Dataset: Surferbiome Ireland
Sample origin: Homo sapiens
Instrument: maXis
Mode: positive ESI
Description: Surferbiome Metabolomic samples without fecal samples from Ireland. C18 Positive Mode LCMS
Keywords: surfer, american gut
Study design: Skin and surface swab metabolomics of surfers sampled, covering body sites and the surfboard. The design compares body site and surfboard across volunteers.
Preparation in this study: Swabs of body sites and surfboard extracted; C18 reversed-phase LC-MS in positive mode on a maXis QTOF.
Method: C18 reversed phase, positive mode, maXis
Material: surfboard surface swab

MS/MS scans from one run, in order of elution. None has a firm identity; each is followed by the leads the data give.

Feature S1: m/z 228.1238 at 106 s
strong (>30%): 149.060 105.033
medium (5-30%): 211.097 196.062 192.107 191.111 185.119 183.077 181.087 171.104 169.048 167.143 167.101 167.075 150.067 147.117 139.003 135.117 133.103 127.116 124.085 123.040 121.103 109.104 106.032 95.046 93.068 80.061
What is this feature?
Ion formula probably C11H18NO4+. Confidence 0.81.
Peak assignments: 105.033 C7H5O+ | 135.117 C10H15+ | 149.060 C9H9O2+ | 181.087 C10H13O3+ | 211.097 C11H15O4+

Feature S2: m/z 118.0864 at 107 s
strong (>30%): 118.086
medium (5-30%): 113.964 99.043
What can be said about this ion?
Ion formula probably C5H12NO2+. A better scan would help confirm this.

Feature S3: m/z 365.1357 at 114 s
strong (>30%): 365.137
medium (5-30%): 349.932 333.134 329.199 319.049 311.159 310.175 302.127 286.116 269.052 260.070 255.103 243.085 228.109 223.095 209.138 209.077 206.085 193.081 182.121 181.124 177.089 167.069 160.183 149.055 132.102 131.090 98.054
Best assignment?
Ion formula probably C20H22NaO5+. Another ion of the same compound would help confirm this.

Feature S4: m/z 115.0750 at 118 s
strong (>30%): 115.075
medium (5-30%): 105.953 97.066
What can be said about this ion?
Likely formula C6H10O2 ([M+H]+, ion C6H11O2+). A better scan would help confirm this. Confidence 0.86.
Structure candidates for C6H10O2 [M+H]+, most likely first: Gamma-Caprolactone, CCC1CCC(=O)O1, p=23% | not listed, p=77%
Peak assignments: 97.066 C6H9O+ | 115.075 precursor

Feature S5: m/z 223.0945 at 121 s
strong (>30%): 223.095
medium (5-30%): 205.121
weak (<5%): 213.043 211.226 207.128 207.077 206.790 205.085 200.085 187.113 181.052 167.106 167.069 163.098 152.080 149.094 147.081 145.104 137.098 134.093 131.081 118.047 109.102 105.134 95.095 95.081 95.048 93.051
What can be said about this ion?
Ion formula probably C10H16NaO4+.

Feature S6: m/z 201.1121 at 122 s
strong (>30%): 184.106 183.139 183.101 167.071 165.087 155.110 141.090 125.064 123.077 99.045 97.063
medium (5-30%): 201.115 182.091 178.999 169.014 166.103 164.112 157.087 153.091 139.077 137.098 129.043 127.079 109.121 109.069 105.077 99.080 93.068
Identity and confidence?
Ion formula C10H17O4+; adduct and structure open. Much of the strong signal is not assigned to this ion.

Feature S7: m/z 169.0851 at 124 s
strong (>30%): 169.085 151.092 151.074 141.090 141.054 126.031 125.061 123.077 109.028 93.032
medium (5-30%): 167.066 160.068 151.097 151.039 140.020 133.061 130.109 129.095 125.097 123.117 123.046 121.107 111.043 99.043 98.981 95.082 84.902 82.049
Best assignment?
Ion formula C9H13O3+; adduct and structure open. A better scan would help confirm this.

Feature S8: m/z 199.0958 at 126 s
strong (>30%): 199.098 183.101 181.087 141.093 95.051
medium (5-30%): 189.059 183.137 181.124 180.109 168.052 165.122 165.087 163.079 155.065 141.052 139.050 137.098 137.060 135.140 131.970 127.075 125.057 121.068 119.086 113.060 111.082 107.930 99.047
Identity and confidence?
Ion formula C10H15O4+; adduct and structure open. A better scan would help confirm this. Much of the strong signal is not assigned to this ion.
